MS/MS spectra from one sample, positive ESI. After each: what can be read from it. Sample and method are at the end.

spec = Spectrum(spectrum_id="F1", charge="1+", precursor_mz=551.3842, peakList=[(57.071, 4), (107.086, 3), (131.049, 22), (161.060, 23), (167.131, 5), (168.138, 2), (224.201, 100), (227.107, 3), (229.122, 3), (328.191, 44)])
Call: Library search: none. Formula candidates: C34H51N2O4+ (score 0.65, explains 93%). Assuming C34H51N2O4+: main product ions: 328.191 C20H26NO3+, 224.201 C14H26NO+, 161.060 C10H9O2+, 131.049 C9H7O+. tR 5.2 min.

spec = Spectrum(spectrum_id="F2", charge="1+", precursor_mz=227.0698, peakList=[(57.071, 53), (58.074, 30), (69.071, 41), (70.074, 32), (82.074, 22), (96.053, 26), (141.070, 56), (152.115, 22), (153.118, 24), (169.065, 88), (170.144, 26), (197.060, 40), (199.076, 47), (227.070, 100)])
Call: Tentative composition C14H11O3+. A better scan would help confirm this. tR 5.2 min.

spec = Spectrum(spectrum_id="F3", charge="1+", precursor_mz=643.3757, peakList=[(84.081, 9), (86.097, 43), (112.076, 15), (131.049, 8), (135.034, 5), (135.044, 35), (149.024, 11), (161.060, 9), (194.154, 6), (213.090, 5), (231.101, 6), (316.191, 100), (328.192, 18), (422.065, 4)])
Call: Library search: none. Formula: undetermined. Low-mass fragments fit 112.076 C6H10NO+, 86.097 C5H12N+, 84.081 C5H10N+. Possible markers: 86.097 (leucine or isoleucine immonium). tR 5.2 min.

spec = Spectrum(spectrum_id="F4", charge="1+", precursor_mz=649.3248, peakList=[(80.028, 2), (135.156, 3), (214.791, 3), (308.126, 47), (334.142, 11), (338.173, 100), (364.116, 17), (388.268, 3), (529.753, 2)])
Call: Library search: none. Formula candidates: C38H46N2NaO6+ (score 0.13, explains 80%). tR 5.2 min.

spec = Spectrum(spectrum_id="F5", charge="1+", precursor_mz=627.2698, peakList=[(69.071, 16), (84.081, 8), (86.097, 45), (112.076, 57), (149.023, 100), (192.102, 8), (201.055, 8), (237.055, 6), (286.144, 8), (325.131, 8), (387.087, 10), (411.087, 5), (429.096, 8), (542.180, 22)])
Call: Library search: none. Formula candidates: C36H39N2O8+ (score 0.16, explains 91%). Low-mass fragments fit 112.076 C6H10NO+, 86.097 C5H12N+, 84.081 C5H10N+. Possible markers: 86.097 (leucine or isoleucine immonium). tR 5.2 min.

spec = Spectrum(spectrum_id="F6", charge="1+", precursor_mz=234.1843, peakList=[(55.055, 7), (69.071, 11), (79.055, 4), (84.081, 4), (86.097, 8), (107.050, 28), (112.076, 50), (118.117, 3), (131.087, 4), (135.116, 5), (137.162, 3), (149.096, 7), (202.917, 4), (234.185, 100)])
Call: Tentatively the lipid FA 10:3 amide of piperidine (C15H23NO, [M+H]+). tR 5.2 min.
Annotated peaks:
- m/z 234.185 C15H24NO+ (precursor)
- m/z 149.096 C10H13O+ loss of C5H11N
- m/z 135.116 C10H15+ loss of C5H9NO
- m/z 112.076 C6H10NO+
- m/z 107.050 C7H7O+
- m/z 86.097 C5H12N+
- m/z 84.081 C5H10N+
- m/z 79.055 C6H7+
- m/z 69.071 C5H9+
- m/z 55.055 C4H7+

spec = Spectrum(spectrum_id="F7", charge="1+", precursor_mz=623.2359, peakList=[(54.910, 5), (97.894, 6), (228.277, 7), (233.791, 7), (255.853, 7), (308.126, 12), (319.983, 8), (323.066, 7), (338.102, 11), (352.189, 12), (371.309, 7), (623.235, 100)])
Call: Tentative composition C34H36N2NaO8+. Another ion of the same compound would help confirm this. tR 5.2 min.

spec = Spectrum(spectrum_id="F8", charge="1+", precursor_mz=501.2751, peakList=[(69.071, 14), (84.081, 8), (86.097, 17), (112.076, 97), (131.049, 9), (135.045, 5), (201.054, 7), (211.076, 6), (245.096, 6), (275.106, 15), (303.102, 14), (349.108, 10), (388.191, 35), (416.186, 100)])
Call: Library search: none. Formula candidates: C31H37N2O4+ (score 0.59, explains 89%). Assuming C31H37N2O4+: main product ions: 416.186 C26H26NO4+, 388.191 C25H26NO3+, 303.102 C20H15O3+, 275.106 C19H15O2+, 245.096 C18H13O+, 211.076 C14H11O2+, 201.054 C12H9O3+, 135.045 C8H7O2+, 131.049 C9H7O+, 112.076 C6H10NO+, 86.097 C5H12N+, 84.081 C5H10N+, 69.071 C5H9+. tR 5.3 min.

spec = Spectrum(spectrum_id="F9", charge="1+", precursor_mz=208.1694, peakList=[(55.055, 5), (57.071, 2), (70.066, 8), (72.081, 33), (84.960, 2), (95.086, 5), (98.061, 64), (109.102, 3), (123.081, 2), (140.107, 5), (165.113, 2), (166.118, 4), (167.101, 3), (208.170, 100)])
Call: Tentative composition C13H22NO+. tR 5.3 min.
Structure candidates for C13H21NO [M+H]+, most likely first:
- 2-(4-methylcyclohexen-1-yl)-1-pyrrolidin-1-ylethanone, CC1CC=C(CC(=O)N2CCCC2)CC1 0.10
- none of these 0.90
Annotated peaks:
- m/z 208.170 C13H22NO+ (precursor)
- m/z 140.107 C8H14NO+ loss of C5H8
- m/z 98.061 C5H8NO+
- m/z 95.086 C7H11+
- m/z 72.081 C4H10N+
- m/z 70.066 C4H8N+
- m/z 55.055 C4H7+

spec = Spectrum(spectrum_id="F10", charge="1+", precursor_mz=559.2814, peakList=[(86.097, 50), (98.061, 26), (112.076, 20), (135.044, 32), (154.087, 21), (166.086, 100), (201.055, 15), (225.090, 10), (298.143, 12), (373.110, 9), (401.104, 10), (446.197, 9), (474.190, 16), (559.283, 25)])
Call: Tentative composition C33H39N2O6+. Class: Benzodioxoles. tR 5.3 min.
Structure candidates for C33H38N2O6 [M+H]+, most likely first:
- O=C(C1C=CC(c2ccc3c(c2)OCO3)C(C(=O)N2CCCC2)C1CCc1ccc2c(c1)OCO2)N1CCCCC1 0.15
- none of these 0.85
Annotated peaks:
- m/z 559.283 C33H39N2O6+ (precursor)
- m/z 446.197 C27H28NO5+
- m/z 401.104 C24H17O6+
- m/z 298.143 C18H20NO3+
- m/z 201.055 C12H9O3+
- m/z 166.086 C9H12NO2+
- m/z 154.087 C8H12NO2+
- m/z 135.044 C8H7O2+
- m/z 112.076 C6H10NO+
- m/z 98.061 C5H8NO+
- m/z 86.097 C5H12N+

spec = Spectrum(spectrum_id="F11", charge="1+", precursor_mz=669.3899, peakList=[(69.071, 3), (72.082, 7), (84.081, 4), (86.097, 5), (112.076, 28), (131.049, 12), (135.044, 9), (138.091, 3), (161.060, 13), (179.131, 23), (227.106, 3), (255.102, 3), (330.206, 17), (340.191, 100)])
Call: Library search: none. Formula candidates: C41H53N2O6+ (score 0.20, explains 90%). Low-mass fragments fit 112.076 C6H10NO+, 86.097 C5H12N+. tR 5.3 min.

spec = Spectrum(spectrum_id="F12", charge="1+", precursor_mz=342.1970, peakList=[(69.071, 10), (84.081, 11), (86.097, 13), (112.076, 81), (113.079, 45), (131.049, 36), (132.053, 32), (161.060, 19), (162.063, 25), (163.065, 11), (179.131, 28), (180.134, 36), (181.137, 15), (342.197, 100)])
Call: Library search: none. Formula: undetermined. Low-mass fragments fit 112.076 C6H10NO+, 86.097 C5H12N+, 84.081 C5H10N+. Possible markers: 86.097 (leucine or isoleucine immonium). tR 5.3 min.

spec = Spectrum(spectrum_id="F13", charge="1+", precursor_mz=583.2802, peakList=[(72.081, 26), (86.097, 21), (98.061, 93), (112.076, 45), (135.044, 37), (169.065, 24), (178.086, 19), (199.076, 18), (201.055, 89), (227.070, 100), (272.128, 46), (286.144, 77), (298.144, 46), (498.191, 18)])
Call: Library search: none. Formula candidates: C35H39N2O6+ (score 0.40, explains 97%). Low-mass fragments fit 112.076 C6H10NO+, 98.061 C5H8NO+, 86.097 C5H12N+, 72.081 C4H10N+. Possible markers: 86.097 (leucine or isoleucine immonium). tR 5.3 min.

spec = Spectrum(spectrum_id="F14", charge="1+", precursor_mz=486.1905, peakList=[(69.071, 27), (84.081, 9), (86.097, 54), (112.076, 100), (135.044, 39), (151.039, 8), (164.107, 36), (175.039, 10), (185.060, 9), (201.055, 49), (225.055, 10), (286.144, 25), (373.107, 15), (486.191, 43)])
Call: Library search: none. Formula candidates: C29H28NO6+ (score 0.30, explains 82%). Low-mass fragments fit 112.076 C6H10NO+, 86.097 C5H12N+, 84.081 C5H10N+. Possible markers: 86.097 (leucine or isoleucine immonium). tR 5.3 min.

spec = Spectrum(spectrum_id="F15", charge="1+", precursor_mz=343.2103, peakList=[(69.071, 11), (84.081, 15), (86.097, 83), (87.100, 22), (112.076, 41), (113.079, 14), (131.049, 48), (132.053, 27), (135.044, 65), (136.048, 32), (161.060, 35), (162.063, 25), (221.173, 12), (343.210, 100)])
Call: Tentative composition C21H28NO3+. Class: Benzodioxoles. What was isolated is the M+1 isotope of that ion. tR 5.4 min.

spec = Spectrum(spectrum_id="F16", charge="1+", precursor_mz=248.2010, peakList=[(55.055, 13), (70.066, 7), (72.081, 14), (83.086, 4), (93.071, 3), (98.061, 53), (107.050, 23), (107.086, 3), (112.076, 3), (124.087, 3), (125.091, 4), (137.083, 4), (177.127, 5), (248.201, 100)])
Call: Likely formula C16H25NO ([M+H]+, ion C16H26NO+). tR 5.4 min.
Annotated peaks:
- m/z 248.201 C16H26NO+ (precursor)
- m/z 177.127 C12H17O+ loss of C4H9N
- m/z 112.076 C6H10NO+
- m/z 107.086 C8H11+
- m/z 107.050 C7H7O+
- m/z 98.061 C5H8NO+
- m/z 93.071 C7H9+
- m/z 83.086 C6H11+
- m/z 72.081 C4H10N+
- m/z 70.066 C4H8N+
- m/z 55.055 C4H7+

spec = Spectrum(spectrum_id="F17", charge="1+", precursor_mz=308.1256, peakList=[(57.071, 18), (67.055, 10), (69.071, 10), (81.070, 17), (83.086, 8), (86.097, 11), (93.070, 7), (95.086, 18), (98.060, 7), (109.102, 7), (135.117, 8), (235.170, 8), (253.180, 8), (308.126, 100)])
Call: [M+Na]+ of C17H19NO3, probably Piperine, O=C(C=CC=Cc1ccc2c(c1)OCO2)N1CCCCC1. Class: Benzodioxoles. Another ion of the same compound would help confirm this. tR 5.5 min.
Annotated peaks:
- m/z 308.126 C17H19NNaO3+ (precursor)
- m/z 135.117 C10H15+
- m/z 109.102 C8H13+
- m/z 98.060 C5H8NO+
- m/z 95.086 C7H11+
- m/z 93.070 C7H9+
- m/z 86.097 C5H12N+ (piece *N1CCCCC1)
- m/z 83.086 C6H11+
- m/z 81.070 C6H9+
- m/z 69.071 C5H9+
- m/z 67.055 C5H7+
- m/z 57.071 C4H9+

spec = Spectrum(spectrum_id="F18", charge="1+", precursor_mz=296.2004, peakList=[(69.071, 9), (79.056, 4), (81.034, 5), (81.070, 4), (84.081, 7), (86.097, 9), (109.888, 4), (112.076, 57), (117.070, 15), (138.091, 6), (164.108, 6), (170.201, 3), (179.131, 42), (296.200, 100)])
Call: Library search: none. Formula candidates: C20H26NO+ (score 0.78, explains 62%). Top candidate: [M+H]+ of C20H25NO. Assuming C20H26NO+: main product ions: 164.108 C10H14NO+, 138.091 C8H12NO+, 117.070 C9H9+, 112.076 C6H10NO+, 86.097 C5H12N+, 84.081 C5H10N+, 81.070 C6H9+, 81.034 C5H5O+, 69.071 C5H9+. tR 5.5 min.

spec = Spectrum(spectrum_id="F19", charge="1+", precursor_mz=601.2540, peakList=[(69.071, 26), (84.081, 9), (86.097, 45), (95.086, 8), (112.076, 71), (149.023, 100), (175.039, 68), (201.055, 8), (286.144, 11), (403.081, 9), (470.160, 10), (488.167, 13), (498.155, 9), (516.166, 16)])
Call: Likely formula C34H36N2O8 ([M+H]+, ion C34H37N2O8+). Class: Benzodioxoles. tR 5.5 min.
Annotated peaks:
- m/z 516.166 C29H26NO8+ loss of C5H11N
- m/z 498.155 C29H24NO7+
- m/z 470.160 C28H24NO6+
- m/z 403.081 C23H15O7+
- m/z 286.144 C17H20NO3+
- m/z 201.055 C12H9O3+
- m/z 175.039 C10H7O3+
- m/z 149.023 C8H5O3+
- m/z 112.076 C6H10NO+
- m/z 95.086 C7H11+
- m/z 86.097 C5H12N+
- m/z 84.081 C5H10N+
- m/z 69.071 C5H9+

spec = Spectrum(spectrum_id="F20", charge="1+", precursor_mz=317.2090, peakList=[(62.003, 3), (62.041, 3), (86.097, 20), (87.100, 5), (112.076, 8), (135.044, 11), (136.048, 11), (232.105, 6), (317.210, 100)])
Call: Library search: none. Formula: undetermined. Low-mass fragments fit 112.076 C6H10NO+, 86.097 C5H12N+. Possible markers: 86.097 (leucine or isoleucine immonium). tR 5.5 min.

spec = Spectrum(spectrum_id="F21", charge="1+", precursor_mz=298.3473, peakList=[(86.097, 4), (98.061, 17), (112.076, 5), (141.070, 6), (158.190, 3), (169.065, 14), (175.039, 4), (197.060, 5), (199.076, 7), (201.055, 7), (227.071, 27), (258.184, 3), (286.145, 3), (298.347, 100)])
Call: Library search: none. Formula: undetermined. Low-mass fragments fit 158.190 C10H24N+, 98.061 C5H8NO+, 86.097 C5H12N+. Possible markers: 86.097 (leucine or isoleucine immonium). tR 5.5 min.

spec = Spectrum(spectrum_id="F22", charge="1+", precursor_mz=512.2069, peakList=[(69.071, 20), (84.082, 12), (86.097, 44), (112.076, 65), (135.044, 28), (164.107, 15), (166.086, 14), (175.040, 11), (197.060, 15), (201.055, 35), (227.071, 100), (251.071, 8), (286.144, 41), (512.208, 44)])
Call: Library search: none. Formula candidates: C31H30NO6+ (score 0.82, explains 83%). Assuming C31H30NO6+: fragments: 286.144 C17H20NO3+, 251.071 C16H11O3+, 227.071 C14H11O3+, 201.055 C12H9O3+, 197.060 C13H9O2+, 175.040 C10H7O3+, 166.086 C9H12NO2+, 164.107 C10H14NO+, 135.044 C8H7O2+, 112.076 C6H10NO+, 86.097 C5H12N+, 84.082 C5H10N+, 69.071 C5H9+. tR 5.5 min.

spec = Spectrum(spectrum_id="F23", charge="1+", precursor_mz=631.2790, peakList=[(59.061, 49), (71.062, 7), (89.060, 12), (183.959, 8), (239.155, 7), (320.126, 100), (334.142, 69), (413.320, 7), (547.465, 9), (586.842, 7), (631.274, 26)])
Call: Likely formula C37H40N2O6 ([M+Na]+, ion C37H40N2NaO6+). Class: Organooxygen compounds. tR 5.5 min.
Structure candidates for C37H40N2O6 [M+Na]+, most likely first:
- tubocurarine, COc1cc2c3cc1Oc1cc(ccc1O)CC1c4c(cc(OC)c([O-])c4Oc4ccc(cc4)CC3N(C)CC2)CC[N+]1(C)C 0.15
- none of these 0.85
Annotated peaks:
- m/z 631.274 C37H40N2NaO6+ (precursor)
- m/z 334.142 C19H21NNaO3+
- m/z 320.126 C18H19NNaO3+
- m/z 239.155 C16H19N2+
- m/z 71.062 C3H7N2+
- m/z 59.061 C2H7N2+

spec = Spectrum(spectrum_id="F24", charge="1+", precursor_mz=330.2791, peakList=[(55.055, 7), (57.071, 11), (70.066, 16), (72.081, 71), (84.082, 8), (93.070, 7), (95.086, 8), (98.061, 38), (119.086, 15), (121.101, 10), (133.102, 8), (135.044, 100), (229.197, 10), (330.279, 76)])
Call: Tentative composition C22H36NO+. tR 5.5 min.
Annotated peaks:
- m/z 330.279 C22H36NO+ (precursor)
- m/z 133.102 C10H13+
- m/z 121.101 C9H13+
- m/z 119.086 C9H11+
- m/z 98.061 C5H8NO+
- m/z 95.086 C7H11+
- m/z 93.070 C7H9+
- m/z 84.082 C5H10N+
- m/z 72.081 C4H10N+
- m/z 70.066 C4H8N+
- m/z 57.071 C4H9+
- m/z 55.055 C4H7+

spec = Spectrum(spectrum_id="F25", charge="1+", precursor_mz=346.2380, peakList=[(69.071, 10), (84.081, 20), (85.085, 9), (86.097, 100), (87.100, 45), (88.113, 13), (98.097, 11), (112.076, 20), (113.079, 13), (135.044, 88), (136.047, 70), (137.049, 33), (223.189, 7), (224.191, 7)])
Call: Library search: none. Formula: undetermined. Low-mass fragments fit 112.076 C6H10NO+, 98.097 C6H12N+, 88.113 C5H14N+, 86.097 C5H12N+, 84.081 C5H10N+, 69.071 C5H9+. Possible markers: 86.097 (leucine or isoleucine immonium), 84.081 (lysine or pipecolate immonium). tR 5.6 min.

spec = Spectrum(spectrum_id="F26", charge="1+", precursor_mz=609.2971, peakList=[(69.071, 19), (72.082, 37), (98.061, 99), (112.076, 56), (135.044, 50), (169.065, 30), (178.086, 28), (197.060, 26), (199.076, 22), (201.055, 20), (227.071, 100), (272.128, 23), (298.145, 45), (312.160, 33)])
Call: Tentative composition C37H41N2O6+. Another ion of the same compound would help confirm this. tR 5.6 min.
Annotated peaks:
- m/z 312.160 C19H22NO3+
- m/z 298.145 C18H20NO3+
- m/z 272.128 C16H18NO3+
- m/z 227.071 C14H11O3+
- m/z 201.055 C12H9O3+
- m/z 199.076 C13H11O2+
- m/z 197.060 C13H9O2+
- m/z 178.086 C10H12NO2+
- m/z 169.065 C12H9O+
- m/z 135.044 C8H7O2+
- m/z 112.076 C6H10NO+
- m/z 98.061 C5H8NO+
- m/z 72.082 C4H10N+
- m/z 69.071 C5H9+

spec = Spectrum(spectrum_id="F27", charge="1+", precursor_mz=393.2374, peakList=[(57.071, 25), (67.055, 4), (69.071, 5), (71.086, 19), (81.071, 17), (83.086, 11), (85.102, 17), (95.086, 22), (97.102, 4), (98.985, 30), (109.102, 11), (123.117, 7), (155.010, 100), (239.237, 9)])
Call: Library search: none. Formula: undetermined. Low-mass fragments fit 123.117 C9H15+, 109.102 C8H13+, 95.086 C7H11+, 85.102 C6H13+, 83.086 C6H11+, 71.086 C5H11+. tR 5.6 min.

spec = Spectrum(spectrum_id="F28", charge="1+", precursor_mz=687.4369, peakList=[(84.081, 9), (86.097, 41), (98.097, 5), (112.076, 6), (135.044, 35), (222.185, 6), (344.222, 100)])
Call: Likely formula C21H29NO3 ([2M+H]+, ion C42H59N2O6+). Another ion of the same compound would help confirm this. tR 5.6 min.
Annotated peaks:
- m/z 344.222 C21H30NO3+
- m/z 222.185 C14H24NO+
- m/z 135.044 C8H7O2+
- m/z 112.076 C6H10NO+
- m/z 98.097 C6H12N+
- m/z 86.097 C5H12N+
- m/z 84.081 C5H10N+

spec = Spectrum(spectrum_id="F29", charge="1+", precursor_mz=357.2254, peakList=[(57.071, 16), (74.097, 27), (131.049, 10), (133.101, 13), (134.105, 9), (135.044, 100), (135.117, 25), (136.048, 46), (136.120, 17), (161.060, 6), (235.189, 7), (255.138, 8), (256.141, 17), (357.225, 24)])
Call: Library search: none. Formula: undetermined. Low-mass fragments fit 135.117 C10H15+, 133.101 C10H13+, 74.097 C4H12N+. tR 5.6 min.

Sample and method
Organism listed for the study: Homo sapiens
MS platform: Q Exactive
Sample: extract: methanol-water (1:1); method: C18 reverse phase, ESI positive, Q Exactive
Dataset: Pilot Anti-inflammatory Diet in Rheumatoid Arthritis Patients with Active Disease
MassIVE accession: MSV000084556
